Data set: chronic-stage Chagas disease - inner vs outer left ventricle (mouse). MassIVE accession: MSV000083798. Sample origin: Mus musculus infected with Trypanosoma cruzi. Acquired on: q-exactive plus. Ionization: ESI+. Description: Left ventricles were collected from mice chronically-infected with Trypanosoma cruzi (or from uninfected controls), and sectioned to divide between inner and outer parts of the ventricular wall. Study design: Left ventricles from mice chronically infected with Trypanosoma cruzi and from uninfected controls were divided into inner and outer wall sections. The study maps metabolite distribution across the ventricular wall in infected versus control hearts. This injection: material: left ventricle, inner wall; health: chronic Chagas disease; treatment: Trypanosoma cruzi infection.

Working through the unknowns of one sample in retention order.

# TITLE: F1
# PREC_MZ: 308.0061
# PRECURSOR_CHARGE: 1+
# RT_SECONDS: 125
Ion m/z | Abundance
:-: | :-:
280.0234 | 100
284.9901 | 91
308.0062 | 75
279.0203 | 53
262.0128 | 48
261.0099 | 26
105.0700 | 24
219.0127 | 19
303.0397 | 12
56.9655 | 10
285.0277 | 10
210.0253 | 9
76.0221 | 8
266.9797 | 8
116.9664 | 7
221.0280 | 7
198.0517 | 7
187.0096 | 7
Low-mass fragments fit 105.0700 C8H9+. No confident formula. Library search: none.

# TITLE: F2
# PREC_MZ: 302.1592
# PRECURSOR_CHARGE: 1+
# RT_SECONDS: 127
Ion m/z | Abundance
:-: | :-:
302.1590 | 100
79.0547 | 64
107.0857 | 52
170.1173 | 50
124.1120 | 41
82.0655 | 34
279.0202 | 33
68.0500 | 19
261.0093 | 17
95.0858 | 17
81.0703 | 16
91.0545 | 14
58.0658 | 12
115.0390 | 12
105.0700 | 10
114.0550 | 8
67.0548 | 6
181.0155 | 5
Tentative composition C14H24NO6+. This spectrum alone may not be enough to confirm it. (p = 0.61).
Fragment ions: 67.0548 C5H7+; 79.0547 C6H7+; 81.0703 C6H9+; 91.0545 C7H7+; 95.0858 C7H11+; 105.0700 C8H9+ (loss of C6H15NO6); 107.0857 C8H11+ (loss of C6H13NO6); 115.0390 C5H7O3+ (loss of C9H17NO3); 170.1173 C9H16NO2+ (loss of C5H8O4); 302.1590 C14H24NO6+ precursor

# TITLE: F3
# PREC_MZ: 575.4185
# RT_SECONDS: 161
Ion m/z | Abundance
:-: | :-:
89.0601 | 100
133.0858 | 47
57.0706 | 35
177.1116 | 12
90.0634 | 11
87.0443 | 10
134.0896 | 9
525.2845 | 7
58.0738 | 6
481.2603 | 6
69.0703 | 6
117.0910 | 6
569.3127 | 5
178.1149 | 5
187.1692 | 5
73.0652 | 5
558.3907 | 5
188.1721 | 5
Tentative composition C27H60NO11+. The selected precursor is its M+1 isotope peak. (p = 0.69)

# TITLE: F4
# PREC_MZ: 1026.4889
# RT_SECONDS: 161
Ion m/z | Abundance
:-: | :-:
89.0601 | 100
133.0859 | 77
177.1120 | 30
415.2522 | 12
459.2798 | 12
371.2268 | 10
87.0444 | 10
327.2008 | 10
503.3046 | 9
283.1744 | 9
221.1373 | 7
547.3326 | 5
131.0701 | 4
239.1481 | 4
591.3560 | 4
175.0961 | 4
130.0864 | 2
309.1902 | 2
Low-mass fragments fit 89.0601 C4H9O2+, 87.0444 C4H7O2+. No confident formula. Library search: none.

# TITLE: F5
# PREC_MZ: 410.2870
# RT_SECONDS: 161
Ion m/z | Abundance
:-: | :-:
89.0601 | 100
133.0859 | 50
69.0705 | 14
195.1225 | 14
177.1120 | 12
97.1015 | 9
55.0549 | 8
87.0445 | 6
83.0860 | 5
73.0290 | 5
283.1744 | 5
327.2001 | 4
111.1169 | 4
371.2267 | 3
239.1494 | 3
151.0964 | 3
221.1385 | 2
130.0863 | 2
A weak lead: CAR 14:0;O, C21H41NO5, [M+Na]+. Another ion of the same compound would help confirm this. (p = 0.62).
Fragment ions: 55.0549 C4H7+; 69.0705 C5H9+; 73.0290 C3H5O2+; 83.0860 C6H11+; 87.0445 C4H7O2+; 97.1015 C7H13+; 111.1169 C8H15+; 195.1225 C8H19O5+

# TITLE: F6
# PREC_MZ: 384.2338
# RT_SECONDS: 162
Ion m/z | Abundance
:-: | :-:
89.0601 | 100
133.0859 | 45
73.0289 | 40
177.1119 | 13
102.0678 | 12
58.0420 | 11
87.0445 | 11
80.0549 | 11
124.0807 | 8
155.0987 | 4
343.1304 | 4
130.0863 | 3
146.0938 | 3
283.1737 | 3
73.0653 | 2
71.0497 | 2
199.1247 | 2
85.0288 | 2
Low-mass fragments fit 89.0601 C4H9O2+, 87.0445 C4H7O2+, 73.0289 C3H5O2+. No confident formula. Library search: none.

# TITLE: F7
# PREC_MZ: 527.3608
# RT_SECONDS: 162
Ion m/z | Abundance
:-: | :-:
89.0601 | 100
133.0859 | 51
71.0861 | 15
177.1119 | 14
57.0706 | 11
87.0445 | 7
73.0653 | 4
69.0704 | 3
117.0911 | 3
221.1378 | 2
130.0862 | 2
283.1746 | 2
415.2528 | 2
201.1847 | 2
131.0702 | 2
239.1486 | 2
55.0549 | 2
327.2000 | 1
Low-mass fragments fit 89.0601 C4H9O2+, 87.0445 C4H7O2+, 71.0861 C5H11+, 57.0706 C4H9+. No confident formula. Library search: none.

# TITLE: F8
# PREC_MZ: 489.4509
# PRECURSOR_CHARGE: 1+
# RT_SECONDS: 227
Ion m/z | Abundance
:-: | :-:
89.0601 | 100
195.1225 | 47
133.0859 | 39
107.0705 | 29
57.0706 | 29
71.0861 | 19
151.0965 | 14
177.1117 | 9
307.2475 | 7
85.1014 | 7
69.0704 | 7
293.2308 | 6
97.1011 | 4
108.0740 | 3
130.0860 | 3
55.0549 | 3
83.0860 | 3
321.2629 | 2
Tentative composition C29H61O5+. (p = 0.77).
Fragment ions: 57.0706 C4H9+; 69.0704 C5H9+; 71.0861 C5H11+; 85.1014 C6H13+; 107.0705 C4H11O3+; 151.0965 C6H15O4+; 195.1225 C8H19O5+; 307.2475 C16H35O5+ (loss of C13H26)

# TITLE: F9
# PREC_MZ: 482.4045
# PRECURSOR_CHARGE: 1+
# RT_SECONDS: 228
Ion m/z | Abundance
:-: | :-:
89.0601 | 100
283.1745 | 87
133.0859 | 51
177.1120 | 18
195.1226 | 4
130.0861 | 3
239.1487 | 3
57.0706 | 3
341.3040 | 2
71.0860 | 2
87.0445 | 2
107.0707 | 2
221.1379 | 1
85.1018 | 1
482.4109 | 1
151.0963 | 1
C25H56NO7+; most likely C25H52O7 as [M+NH4]+. No structure assigned. (p = 0.88).
Fragment ions: 195.1226 C8H19O5+; 283.1745 C12H27O7+ (loss of C13H29N); 482.4109 C25H56NO7+ precursor
Ranked candidates for C25H52O7 [M+NH4]+: CCCCCCCCCCCCCOCCOCCOCCOCCOCCOCCO 0.15; CCCCCCCCCCCC(C)OCCOCCOCCOCCOCCOCCO (in silico) 0.08; not listed 0.77

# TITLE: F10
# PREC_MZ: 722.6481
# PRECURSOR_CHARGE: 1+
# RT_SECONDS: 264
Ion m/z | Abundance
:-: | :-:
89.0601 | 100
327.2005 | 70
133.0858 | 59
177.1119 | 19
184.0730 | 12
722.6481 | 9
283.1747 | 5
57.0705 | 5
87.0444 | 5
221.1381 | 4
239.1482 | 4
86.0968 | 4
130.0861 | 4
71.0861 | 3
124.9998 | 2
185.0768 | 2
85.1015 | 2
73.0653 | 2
Low-mass fragments fit 89.0601 C4H9O2+, 57.0705 C4H9+. No confident formula. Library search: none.

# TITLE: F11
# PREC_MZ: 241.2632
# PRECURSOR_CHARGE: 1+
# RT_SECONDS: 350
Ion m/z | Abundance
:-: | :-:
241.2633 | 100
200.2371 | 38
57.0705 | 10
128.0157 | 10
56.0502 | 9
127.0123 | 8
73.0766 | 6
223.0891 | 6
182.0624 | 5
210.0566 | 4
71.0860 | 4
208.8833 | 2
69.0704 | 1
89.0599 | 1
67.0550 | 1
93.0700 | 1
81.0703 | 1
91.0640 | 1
Ion formula C15H33N2+; adduct and structure open. A better scan would help confirm this. (p = 0.94).
Fragment ions: 56.0502 C3H6N+ (loss of C12H27N); 57.0705 C4H9+ (loss of C11H24N2); 71.0860 C5H11+ (loss of C10H22N2); 73.0766 C3H9N2+ (loss of C12H24); 200.2371 C13H30N+ (loss of C2H3N); 241.2633 C15H33N2+ precursor

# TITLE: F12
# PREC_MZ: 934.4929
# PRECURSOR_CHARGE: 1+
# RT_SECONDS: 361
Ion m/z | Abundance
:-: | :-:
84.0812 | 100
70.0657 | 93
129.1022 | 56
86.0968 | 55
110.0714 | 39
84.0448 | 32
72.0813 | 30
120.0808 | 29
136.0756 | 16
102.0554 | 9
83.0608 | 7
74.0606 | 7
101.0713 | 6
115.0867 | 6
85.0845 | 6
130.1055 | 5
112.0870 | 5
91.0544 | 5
Low-mass fragments fit 120.0808 C8H10N+, 115.0867 C5H11N2O+, 112.0870 C5H10N3+, 110.0714 C5H8N3+, 102.0554 C4H8NO2+, 101.0713 C4H9N2O+, 86.0968 C5H12N+, 84.0812 C5H10N+, 84.0448 C4H6NO+, 83.0608 C4H7N2+, 74.0606 C3H8NO+, 72.0813 C4H10N+, 70.0657 C4H8N+. No confident formula. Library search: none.

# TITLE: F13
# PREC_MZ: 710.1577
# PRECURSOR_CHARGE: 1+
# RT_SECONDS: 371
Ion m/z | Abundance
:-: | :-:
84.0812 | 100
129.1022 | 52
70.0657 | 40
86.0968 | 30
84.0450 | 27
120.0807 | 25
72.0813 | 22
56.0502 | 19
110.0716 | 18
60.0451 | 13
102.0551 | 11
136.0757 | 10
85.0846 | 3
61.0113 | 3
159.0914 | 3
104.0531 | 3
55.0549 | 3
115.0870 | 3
Low-mass fragments fit 120.0807 C8H10N+, 110.0716 C5H8N3+, 102.0551 C4H8NO2+, 86.0968 C5H12N+, 84.0812 C5H10N+, 84.0450 C4H6NO+, 72.0813 C4H10N+, 70.0657 C4H8N+, 60.0451 C2H6NO+, 56.0502 C3H6N+. No confident formula. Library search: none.

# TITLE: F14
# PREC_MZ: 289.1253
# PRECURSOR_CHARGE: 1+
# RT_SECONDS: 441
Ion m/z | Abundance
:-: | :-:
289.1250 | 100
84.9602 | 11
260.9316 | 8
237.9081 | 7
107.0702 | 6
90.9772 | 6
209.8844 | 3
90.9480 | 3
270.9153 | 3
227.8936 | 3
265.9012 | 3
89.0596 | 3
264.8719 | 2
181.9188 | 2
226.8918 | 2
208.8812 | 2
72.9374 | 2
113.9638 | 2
Low-mass fragments fit 107.0702 C4H11O3+, 89.0596 C4H9O2+. No confident formula. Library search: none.
